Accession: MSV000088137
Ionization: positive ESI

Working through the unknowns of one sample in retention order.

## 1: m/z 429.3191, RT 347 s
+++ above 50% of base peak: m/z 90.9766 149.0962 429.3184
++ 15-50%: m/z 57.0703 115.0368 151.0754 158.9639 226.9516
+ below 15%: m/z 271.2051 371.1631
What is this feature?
Ion formula probably C22H46NaO6+. A better scan would help confirm this. Confidence 0.72.
Assigned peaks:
- 429.3184 C22H46NaO6+ precursor
- 151.0754 C9H11O2+
- 149.0962 C10H13O+
- 115.0368 C3H8NaO3+
- 57.0703 C4H9+

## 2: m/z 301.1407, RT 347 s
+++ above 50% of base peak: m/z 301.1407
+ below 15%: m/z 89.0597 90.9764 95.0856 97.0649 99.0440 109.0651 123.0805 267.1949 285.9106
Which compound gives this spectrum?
Ion formula probably C16H22NaO4+. Confidence 0.81.
Assigned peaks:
- 301.1407 C16H22NaO4+ precursor
- 123.0805 C8H11O+
- 109.0651 C7H9O+
- 99.0440 C5H7O2+
- 97.0649 C6H9O+
- 95.0856 C7H11+
Possible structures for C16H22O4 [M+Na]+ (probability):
- 7-oxo-7-(4-propan-2-yloxyphenyl)heptanoic acid, CC(C)Oc1ccc(C(=O)CCCCCC(=O)O)cc1 0.16
- CCCCCCOc1ccc(C(=O)CCC(=O)O)cc1 0.11
- 8-(4-ethoxyphenyl)-8-oxooctanoic acid, CCOc1ccc(C(=O)CCCCCCC(=O)O)cc1 0.10
- 7-oxo-7-(4-propoxyphenyl)heptanoic acid, CCCOc1ccc(C(=O)CCCCCC(=O)O)cc1 0.04
- 5-oxo-5-(4-pentoxyphenyl)pentanoic acid, CCCCCOc1ccc(C(=O)CCCC(=O)O)cc1 0.03
- other 0.56

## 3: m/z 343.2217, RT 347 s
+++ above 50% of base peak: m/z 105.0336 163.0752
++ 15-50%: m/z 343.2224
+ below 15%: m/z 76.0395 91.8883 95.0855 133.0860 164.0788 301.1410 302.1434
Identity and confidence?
Formula candidates: C17H31N2O5+ 0.09. By mass alone: 133.0860 C6H13O3+, 95.0855 C7H11+, 76.0395 C2H6NO2+.

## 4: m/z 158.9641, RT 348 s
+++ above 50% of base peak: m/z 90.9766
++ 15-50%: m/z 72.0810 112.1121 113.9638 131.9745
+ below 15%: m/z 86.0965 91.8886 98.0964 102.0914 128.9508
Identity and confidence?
Likely inorganic or metal-containing ion. A better scan would help confirm this. Confidence 0.78.

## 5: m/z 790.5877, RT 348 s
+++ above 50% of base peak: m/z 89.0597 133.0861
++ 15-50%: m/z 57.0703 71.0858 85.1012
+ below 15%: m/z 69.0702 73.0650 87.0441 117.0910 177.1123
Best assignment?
Ion C39H84NO14+, likely [M+NH4]+ of C39H80O14; structure open. Class: Organooxygen compounds. Confidence 0.90.
Assigned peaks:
- 177.1123 C8H17O4+
- 133.0861 C6H13O3+
- 117.0910 C6H13O2+
- 89.0597 C4H9O2+
- 87.0441 C4H7O2+
- 85.1012 C6H13+
- 73.0650 C4H9O+
- 71.0858 C5H11+
- 69.0702 C5H9+
- 57.0703 C4H9+
Possible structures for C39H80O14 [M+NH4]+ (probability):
- CCCCCCCCCCCCCOCCOCCOCCOCCOCCOCCOCCOCCOCCOCCOCCOCCOCCO 0.26
- CC(C)CCCCCCCCCCOCCOCCOCCOCCOCCOCCOCCOCCOCCOCCOCCOCCOCCO 0.05
- other 0.69

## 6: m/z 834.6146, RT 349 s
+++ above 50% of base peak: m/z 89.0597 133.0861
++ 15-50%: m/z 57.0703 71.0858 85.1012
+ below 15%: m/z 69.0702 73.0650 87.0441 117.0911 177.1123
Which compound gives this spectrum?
Ion C41H88NO15+, likely [M+NH4]+ of C41H84O15; structure open. Class: Organooxygen compounds. Confidence 0.83.
Assigned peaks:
- 177.1123 C8H17O4+
- 133.0861 C6H13O3+
- 117.0911 C6H13O2+
- 89.0597 C4H9O2+
- 87.0441 C4H7O2+
- 85.1012 C6H13+
- 73.0650 C4H9O+
- 71.0858 C5H11+
- 69.0702 C5H9+
- 57.0703 C4H9+
Possible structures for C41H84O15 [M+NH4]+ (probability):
- CCCCCCCCCCCCCOCCOCCOCCOCCOCCOCCOCCOCCOCCOCCOCCOCCOCCOCCO 0.28
- CC(C)CCCCCCCCCCOCCOCCOCCOCCOCCOCCOCCOCCOCCOCCOCCOCCOCCOCCO 0.06
- other 0.66

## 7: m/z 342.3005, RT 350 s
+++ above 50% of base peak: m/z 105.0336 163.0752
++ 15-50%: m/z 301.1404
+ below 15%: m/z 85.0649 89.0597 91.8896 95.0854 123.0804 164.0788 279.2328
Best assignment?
Ion formula probably C20H40NO3+.

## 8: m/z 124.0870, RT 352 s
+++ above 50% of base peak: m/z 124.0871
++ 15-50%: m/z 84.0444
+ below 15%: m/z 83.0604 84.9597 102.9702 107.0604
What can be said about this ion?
Ion formula probably C6H10N3+.

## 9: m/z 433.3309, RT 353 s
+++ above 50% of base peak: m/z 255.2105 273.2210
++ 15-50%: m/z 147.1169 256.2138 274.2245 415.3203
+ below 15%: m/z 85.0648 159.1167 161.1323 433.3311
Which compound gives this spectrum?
Tentatively Barbourgenin, CC1C2C(CC3C4CCC5CC(O)CCC5(C)C4CCC32C)OC12CCC(CO)CO2 or a related isomer (C27H44O4, [M+H]+). Confidence 0.50.
Assigned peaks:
- 433.3311 C27H45O4+ precursor
- 415.3203 C27H43O3+
- 273.2210 C19H29O+
- 255.2105 C19H27+
- 161.1323 C12H17+
- 159.1167 C12H15+
- 147.1169 C11H15+
- 85.0648 C5H9O+

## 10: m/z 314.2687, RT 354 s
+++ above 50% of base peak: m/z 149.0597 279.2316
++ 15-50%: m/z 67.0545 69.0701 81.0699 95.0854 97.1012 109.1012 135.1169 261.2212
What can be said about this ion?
The ion is C18H36NO3+. Confidence 1.00.
Assigned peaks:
- 279.2316 C18H31O2+
- 261.2212 C18H29O+
- 135.1169 C10H15+
- 109.1012 C8H13+
- 97.1012 C7H13+
- 95.0854 C7H11+
- 81.0699 C6H9+
- 69.0701 C5H9+
- 67.0545 C5H7+

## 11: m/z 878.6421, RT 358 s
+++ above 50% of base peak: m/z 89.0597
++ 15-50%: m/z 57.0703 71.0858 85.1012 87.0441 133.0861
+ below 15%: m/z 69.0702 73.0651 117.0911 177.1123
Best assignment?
Tentatively CCCCCCCCCCCCCOCCOCCOCCOCCOCCOCCOCCOCCOCCOCCOCCOCCOCCOCCOCCO or a related isomer (C43H88O16, [M+NH4]+). Confidence 0.51.
Assigned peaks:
- 177.1123 C8H17O4+
- 133.0861 C6H13O3+
- 117.0911 C6H13O2+
- 89.0597 C4H9O2+
- 87.0441 C4H7O2+
- 85.1012 C6H13+
- 73.0651 C4H9O+
- 71.0858 C5H11+
- 69.0702 C5H9+
- 57.0703 C4H9+
Possible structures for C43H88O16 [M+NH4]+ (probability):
- CCCCCCCCCCCCCOCCOCCOCCOCCOCCOCCOCCOCCOCCOCCOCCOCCOCCOCCOCCO 0.28
- CC(C)CCCCCCCCCCOCCOCCOCCOCCOCCOCCOCCOCCOCCOCCOCCOCCOCCOCCOCCO 0.07
- other 0.65

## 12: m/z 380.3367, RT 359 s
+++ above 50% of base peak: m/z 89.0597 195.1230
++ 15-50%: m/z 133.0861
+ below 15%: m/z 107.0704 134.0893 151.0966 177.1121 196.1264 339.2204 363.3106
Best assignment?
Tentatively 3,6,9,12-Tetraoxatetracosan-1-ol, CCCCCCCCCCCCOCCOCCOCCOCCO or a related isomer (C20H42O5, [M+NH4]+). Class: Organooxygen compounds. Confidence 0.69.
Assigned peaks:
- 195.1230 C8H19O5+
- 151.0966 C6H15O4+
- 107.0704 C4H11O3+
Possible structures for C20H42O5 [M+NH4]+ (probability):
- 3,6,9,12-Tetraoxatetracosan-1-ol, CCCCCCCCCCCCOCCOCCOCCOCCO 0.69
- 2-[2-[2-(2-dodecan-2-yloxyethoxy)ethoxy]ethoxy]ethanol, CCCCCCCCCCC(C)OCCOCCOCCOCCO 0.09
- 2-[2-[2-(2-dodecan-3-yloxyethoxy)ethoxy]ethoxy]ethanol, CCCCCCCCCC(CC)OCCOCCOCCOCCO 0.06
- other 0.16

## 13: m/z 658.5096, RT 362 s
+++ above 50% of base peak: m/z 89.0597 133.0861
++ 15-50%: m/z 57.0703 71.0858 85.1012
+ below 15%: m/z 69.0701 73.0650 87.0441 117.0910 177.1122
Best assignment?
Tentatively C13-Alcohol-10-ethoxylate, CCCCCCCCCCCCCOCCOCCOCCOCCOCCOCCOCCOCCOCCOCCO or a related isomer (C33H68O11, [M+NH4]+). Class: Organooxygen compounds. Confidence 0.53.
Assigned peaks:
- 177.1122 C8H17O4+
- 133.0861 C6H13O3+
- 117.0910 C6H13O2+
- 89.0597 C4H9O2+
- 87.0441 C4H7O2+
- 85.1012 C6H13+
- 73.0650 C4H9O+
- 71.0858 C5H11+
- 69.0701 C5H9+
- 57.0703 C4H9+
Possible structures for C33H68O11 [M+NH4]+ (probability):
- C13-Alcohol-10-ethoxylate, CCCCCCCCCCCCCOCCOCCOCCOCCOCCOCCOCCOCCOCCOCCO 0.38
- CC(C)CCCCCCCCCCOCCOCCOCCOCCOCCOCCOCCOCCOCCOCCO 0.04
- other 0.58

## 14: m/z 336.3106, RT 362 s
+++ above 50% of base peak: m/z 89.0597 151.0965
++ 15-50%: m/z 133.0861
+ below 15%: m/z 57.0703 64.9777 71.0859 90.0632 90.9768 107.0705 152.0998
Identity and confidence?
Likely Triethylene Glycol Monododecyl Ether, CCCCCCCCCCCCOCCOCCOCCO or a close isomer (C18H38O4, [M+NH4]+). Class: Organooxygen compounds. Confidence 0.78.
Assigned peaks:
- 151.0965 C6H15O4+
- 107.0705 C4H11O3+
Possible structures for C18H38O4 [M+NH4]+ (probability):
- Triethylene Glycol Monododecyl Ether, CCCCCCCCCCCCOCCOCCOCCO 0.78
- 2-[2-(2-dodecan-2-yloxyethoxy)ethoxy]ethanol, CCCCCCCCCCC(C)OCCOCCOCCO 0.05
- 2-[2-(2-dodecan-3-yloxyethoxy)ethoxy]ethanol, CCCCCCCCCC(CC)OCCOCCOCCO 0.04
- other 0.13

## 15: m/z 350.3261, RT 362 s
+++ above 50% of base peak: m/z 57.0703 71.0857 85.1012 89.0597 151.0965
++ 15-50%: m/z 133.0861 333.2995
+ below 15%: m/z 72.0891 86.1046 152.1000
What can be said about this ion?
Tentatively 2-[2-(2-tridecoxyethoxy)ethoxy]ethanol, CCCCCCCCCCCCCOCCOCCOCCO or a related isomer (C19H40O4, [M+NH4]+). Confidence 0.58.
Assigned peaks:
- 333.2995 C19H41O4+
- 151.0965 C6H15O4+
- 85.1012 C6H13+
- 71.0857 C5H11+
- 57.0703 C4H9+
Possible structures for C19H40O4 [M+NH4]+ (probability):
- 2-[2-(2-tridecoxyethoxy)ethoxy]ethanol, CCCCCCCCCCCCCOCCOCCOCCO 0.58
- 2-[2-[2-(11-methyldodecoxy)ethoxy]ethoxy]ethanol, CC(C)CCCCCCCCCCOCCOCCOCCO 0.07
- other 0.35

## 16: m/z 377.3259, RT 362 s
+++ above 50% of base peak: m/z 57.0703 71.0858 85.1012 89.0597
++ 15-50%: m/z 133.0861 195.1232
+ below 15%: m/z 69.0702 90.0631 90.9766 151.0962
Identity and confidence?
Tentatively 2-[2-[2-(2-tridecoxyethoxy)ethoxy]ethoxy]ethanol, CCCCCCCCCCCCCOCCOCCOCCOCCO or a related isomer (C21H44O5, [M+H]+). Class: Organooxygen compounds. Confidence 0.57.
Assigned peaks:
- 195.1232 C8H19O5+
- 151.0962 C6H15O4+
- 85.1012 C6H13+
- 71.0858 C5H11+
- 69.0702 C5H9+
- 57.0703 C4H9+
Possible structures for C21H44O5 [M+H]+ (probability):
- 2-[2-[2-(2-tridecoxyethoxy)ethoxy]ethoxy]ethanol, CCCCCCCCCCCCCOCCOCCOCCOCCO 0.57
- other 0.43

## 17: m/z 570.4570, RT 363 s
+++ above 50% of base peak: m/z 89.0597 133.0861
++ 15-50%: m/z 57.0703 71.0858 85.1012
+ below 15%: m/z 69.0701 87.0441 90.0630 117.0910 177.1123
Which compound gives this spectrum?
Tentatively CCCCCCCCCCCCCOCCOCCOCCOCCOCCOCCOCCOCCO or a related isomer (C29H60O9, [M+NH4]+). Class: Organooxygen compounds. Confidence 0.52.
Assigned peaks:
- 177.1123 C8H17O4+
- 133.0861 C6H13O3+
- 117.0910 C6H13O2+
- 89.0597 C4H9O2+
- 87.0441 C4H7O2+
- 85.1012 C6H13+
- 71.0858 C5H11+
- 69.0701 C5H9+
- 57.0703 C4H9+
Possible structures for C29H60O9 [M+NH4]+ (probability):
- CCCCCCCCCCCCCOCCOCCOCCOCCOCCOCCOCCOCCO 0.41
- CC(C)CCCCCCCCCCOCCOCCOCCOCCOCCOCCOCCOCCO 0.10
- other 0.49

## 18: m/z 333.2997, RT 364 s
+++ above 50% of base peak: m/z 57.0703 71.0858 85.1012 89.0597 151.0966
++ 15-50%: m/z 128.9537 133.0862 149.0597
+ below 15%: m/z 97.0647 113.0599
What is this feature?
Tentatively 2-[2-(2-tridecoxyethoxy)ethoxy]ethanol, CCCCCCCCCCCCCOCCOCCOCCO or a related isomer (C19H40O4, [M+H]+). Class: Organooxygen compounds. Confidence 0.62.
Assigned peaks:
- 151.0966 C6H15O4+
- 113.0599 C6H9O2+
- 97.0647 C6H9O+
- 85.1012 C6H13+
- 71.0858 C5H11+
- 57.0703 C4H9+
Possible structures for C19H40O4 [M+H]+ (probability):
- 2-[2-(2-tridecoxyethoxy)ethoxy]ethanol, CCCCCCCCCCCCCOCCOCCOCCO 0.62
- 2-[2-[2-(11-methyldodecoxy)ethoxy]ethoxy]ethanol, CC(C)CCCCCCCCCCOCCOCCOCCO 0.04
- other 0.34

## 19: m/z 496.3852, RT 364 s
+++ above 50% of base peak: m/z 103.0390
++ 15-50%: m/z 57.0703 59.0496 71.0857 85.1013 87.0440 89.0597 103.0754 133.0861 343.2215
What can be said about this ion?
Tentatively CCCCCCCCCCCCCOCCOCCOCCOCCOCCOCC(=O)O or a related isomer (C25H50O8, [M+NH4]+). Class: Carboxylic acids and derivatives. Confidence 0.57.
Assigned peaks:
- 133.0861 C6H13O3+
- 103.0754 C5H11O2+
- 103.0390 C4H7O3+
- 89.0597 C4H9O2+
- 87.0440 C4H7O2+
- 85.1013 C6H13+
- 71.0857 C5H11+
- 59.0496 C3H7O+
- 57.0703 C4H9+
Possible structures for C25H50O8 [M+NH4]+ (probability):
- CCCCCCCCCCCCCOCCOCCOCCOCCOCCOCC(=O)O 0.57
- other 0.43

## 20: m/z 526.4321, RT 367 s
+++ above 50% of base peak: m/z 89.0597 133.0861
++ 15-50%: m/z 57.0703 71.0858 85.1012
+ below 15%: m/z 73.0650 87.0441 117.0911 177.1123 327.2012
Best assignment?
Tentatively CCCCCCCCCCCCCOCCOCCOCCOCCOCCOCCOCCO or a related isomer (C27H56O8, [M+NH4]+). Class: Organooxygen compounds. Confidence 0.69.
Assigned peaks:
- 327.2012 C14H31O8+
- 117.0911 C6H13O2+
- 87.0441 C4H7O2+
- 85.1012 C6H13+
- 73.0650 C4H9O+
- 71.0858 C5H11+
- 57.0703 C4H9+
Possible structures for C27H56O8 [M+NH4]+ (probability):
- CCCCCCCCCCCCCOCCOCCOCCOCCOCCOCCOCCO 0.69
- CC(C)CCCCCCCCCCOCCOCCOCCOCCOCCOCCOCCO 0.04
- other 0.27

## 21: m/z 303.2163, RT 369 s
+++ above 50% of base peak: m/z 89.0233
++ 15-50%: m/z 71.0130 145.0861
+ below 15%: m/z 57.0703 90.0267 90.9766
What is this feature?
Tentatively dibutyl 2-butoxybutanedioate, CCCCOC(=O)CC(OCCCC)C(=O)OCCCC (C16H30O5, [M+H]+). Confidence 0.60.
Assigned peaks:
- 145.0861 C7H13O3+
- 89.0233 C3H5O3+
- 71.0130 C3H3O2+
- 57.0703 C4H9+
Possible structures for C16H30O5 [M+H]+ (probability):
- dibutyl 2-butoxybutanedioate, CCCCOC(=O)CC(OCCCC)C(=O)OCCCC 0.60
- bis(2-methylpropyl) 2-(2-methylpropoxy)butanedioate, CC(C)COC(=O)CC(OCC(C)C)C(=O)OCC(C)C 0.09
- other 0.31

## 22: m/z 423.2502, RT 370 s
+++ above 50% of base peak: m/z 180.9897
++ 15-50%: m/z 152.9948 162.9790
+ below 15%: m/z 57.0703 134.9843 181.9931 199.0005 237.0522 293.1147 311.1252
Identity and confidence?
Tentatively dibutyl 2-dibutoxyphosphorylbutanedioate, CCCCOC(=O)CC(C(=O)OCCCC)P(=O)(OCCCC)OCCCC (C20H39O7P, [M+H]+). Class: Organic phosphonic acids and derivatives. Confidence 0.64.
Assigned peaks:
- 237.0522 C8H14O6P+
- 180.9897 C4H6O6P+
- 162.9790 C4H4O5P+
- 152.9948 C3H6O5P+
- 134.9843 C3H4O4P+
Possible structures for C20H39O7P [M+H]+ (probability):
- dibutyl 2-dibutoxyphosphorylbutanedioate, CCCCOC(=O)CC(C(=O)OCCCC)P(=O)(OCCCC)OCCCC 0.64
- other 0.36

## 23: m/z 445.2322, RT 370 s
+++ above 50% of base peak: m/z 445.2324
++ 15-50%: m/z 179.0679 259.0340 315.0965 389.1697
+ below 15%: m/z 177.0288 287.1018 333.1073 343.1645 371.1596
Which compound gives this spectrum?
Tentatively dibutyl 2-dibutoxyphosphorylbutanedioate, CCCCOC(=O)CC(C(=O)OCCCC)P(=O)(OCCCC)OCCCC (C20H39O7P, [M+Na]+). Class: Organic phosphonic acids and derivatives. Confidence 0.53.
Assigned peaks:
- 445.2324 C20H39NaO7P+ precursor
- 389.1697 C16H31NaO7P+
- 371.1596 C16H29NaO6P+
- 343.1645 C15H29NaO5P+
- 333.1073 C12H23NaO7P+
- 315.0965 C12H21NaO6P+
- 287.1018 C11H21NaO5P+
- 259.0340 C8H13NaO6P+
- 179.0679 C8H12NaO3+
- 177.0288 C4H11NaO4P+
Possible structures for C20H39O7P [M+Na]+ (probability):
- dibutyl 2-dibutoxyphosphorylbutanedioate, CCCCOC(=O)CC(C(=O)OCCCC)P(=O)(OCCCC)OCCCC 0.53
- CC(C)COC(=O)CC(C(=O)OCC(C)C)P(=O)(OCC(C)C)OCC(C)C (in silico) 0.06
- other 0.41

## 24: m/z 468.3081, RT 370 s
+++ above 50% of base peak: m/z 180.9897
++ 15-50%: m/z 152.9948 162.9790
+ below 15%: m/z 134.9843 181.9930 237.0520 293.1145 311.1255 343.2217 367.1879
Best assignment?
Ion C22H47NO7P+, likely [M+NH4]+ of C22H43O7P; structure open. Confidence 0.74.
Assigned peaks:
- 237.0520 C8H14O6P+
- 180.9897 C4H6O6P+
- 162.9790 C4H4O5P+
- 152.9948 C3H6O5P+

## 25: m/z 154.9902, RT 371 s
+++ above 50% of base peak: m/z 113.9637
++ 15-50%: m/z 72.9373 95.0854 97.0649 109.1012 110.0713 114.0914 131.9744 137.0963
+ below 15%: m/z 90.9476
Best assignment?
Probably not a sample metabolite as such: iron adduct ion, FeC4H7N2O+. Confidence 0.96.

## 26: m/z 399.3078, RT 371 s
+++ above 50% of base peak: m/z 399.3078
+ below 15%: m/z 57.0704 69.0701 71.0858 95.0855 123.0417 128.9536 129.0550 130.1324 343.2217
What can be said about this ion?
The ion is C21H44NaO5+. This ion alone may not settle the call.

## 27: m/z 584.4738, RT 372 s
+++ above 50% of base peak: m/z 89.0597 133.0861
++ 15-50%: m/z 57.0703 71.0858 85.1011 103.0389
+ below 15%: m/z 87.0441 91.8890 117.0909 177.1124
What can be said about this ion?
Tentatively CCCCCCCCCCCCCCOCCOCCOCCOCCOCCOCCOCCOCCO or a related isomer (C30H62O9, [M+NH4]+). Class: Organooxygen compounds. Confidence 0.58.
Assigned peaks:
- 177.1124 C8H17O4+
- 133.0861 C6H13O3+
- 117.0909 C6H13O2+
- 103.0389 C4H7O3+
- 89.0597 C4H9O2+
- 87.0441 C4H7O2+
- 85.1011 C6H13+
- 71.0858 C5H11+
- 57.0703 C4H9+
Possible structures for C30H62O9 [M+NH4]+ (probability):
- CCCCCCCCCCCCCCOCCOCCOCCOCCOCCOCCOCCOCCO 0.58
- other 0.42

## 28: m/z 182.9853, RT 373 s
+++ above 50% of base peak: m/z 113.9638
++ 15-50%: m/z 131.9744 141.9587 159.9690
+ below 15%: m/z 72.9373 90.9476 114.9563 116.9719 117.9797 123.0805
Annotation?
Likely inorganic or metal-containing ion. Confidence 0.80.

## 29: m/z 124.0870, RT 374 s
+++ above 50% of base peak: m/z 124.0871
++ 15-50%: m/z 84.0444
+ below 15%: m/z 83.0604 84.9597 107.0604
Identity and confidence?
Ion formula probably C6H10N3+.

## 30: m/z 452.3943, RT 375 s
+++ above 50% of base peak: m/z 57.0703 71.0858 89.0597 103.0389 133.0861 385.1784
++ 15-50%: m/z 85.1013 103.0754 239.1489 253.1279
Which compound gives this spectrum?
Tentatively CCCCCCCCCCCCCCOCCOCCOCCOCCOCCO or a related isomer (C24H50O6, [M+NH4]+). Class: Organooxygen compounds. Confidence 0.57.
Assigned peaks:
- 239.1489 C10H23O6+
- 103.0754 C5H11O2+
- 103.0389 C4H7O3+
- 85.1013 C6H13+
- 71.0858 C5H11+
- 57.0703 C4H9+
Possible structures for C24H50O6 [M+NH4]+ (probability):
- CCCCCCCCCCCCCCOCCOCCOCCOCCOCCO 0.57
- other 0.43

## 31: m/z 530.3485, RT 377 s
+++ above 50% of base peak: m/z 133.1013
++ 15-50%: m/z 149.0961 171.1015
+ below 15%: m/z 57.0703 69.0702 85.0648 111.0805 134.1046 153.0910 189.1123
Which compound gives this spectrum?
Ion C31H48NO6+, likely [M+NH4]+ of C31H44O6; structure open. Class: Benzene and substituted derivatives. Confidence 0.89.
Assigned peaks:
- 189.1123 C9H17O4+
- 171.1015 C9H15O3+
- 153.0910 C9H13O2+
- 149.0961 C10H13O+
- 133.1013 C10H13+
- 111.0805 C7H11O+
- 85.0648 C5H9O+
- 69.0702 C5H9+
- 57.0703 C4H9+

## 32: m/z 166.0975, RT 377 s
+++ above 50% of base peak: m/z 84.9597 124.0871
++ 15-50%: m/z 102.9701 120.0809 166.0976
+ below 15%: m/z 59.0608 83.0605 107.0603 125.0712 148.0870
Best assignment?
Ion C8H12N3O+, likely [M+H]+ of C8H11N3O; structure open.

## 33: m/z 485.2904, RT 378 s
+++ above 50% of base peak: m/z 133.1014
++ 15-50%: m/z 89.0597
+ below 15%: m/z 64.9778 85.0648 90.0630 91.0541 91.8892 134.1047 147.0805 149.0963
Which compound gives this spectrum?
Likely CCCc1ccc(C2OC(C(O)CO)C3OC(c4ccc(CCC)cc4)OC(CCC)C3O2)cc1 (C29H40O6, [M+H]+). Class: Benzene and substituted derivatives. Confidence 0.71.
Assigned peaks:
- 149.0963 C10H13O+
- 147.0805 C10H11O+
- 133.1014 C10H13+
- 91.0541 C7H7+ benzyl/tropylium
- 85.0648 C5H9O+
Possible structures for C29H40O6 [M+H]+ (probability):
- CCCc1ccc(C2OC(C(O)CO)C3OC(c4ccc(CCC)cc4)OC(CCC)C3O2)cc1 0.71
- other 0.29

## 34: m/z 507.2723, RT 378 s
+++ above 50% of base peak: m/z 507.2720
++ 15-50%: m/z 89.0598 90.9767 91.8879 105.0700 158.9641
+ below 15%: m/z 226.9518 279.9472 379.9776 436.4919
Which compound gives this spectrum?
The ion is C29H40NaO6+. This ion alone may not settle the call.
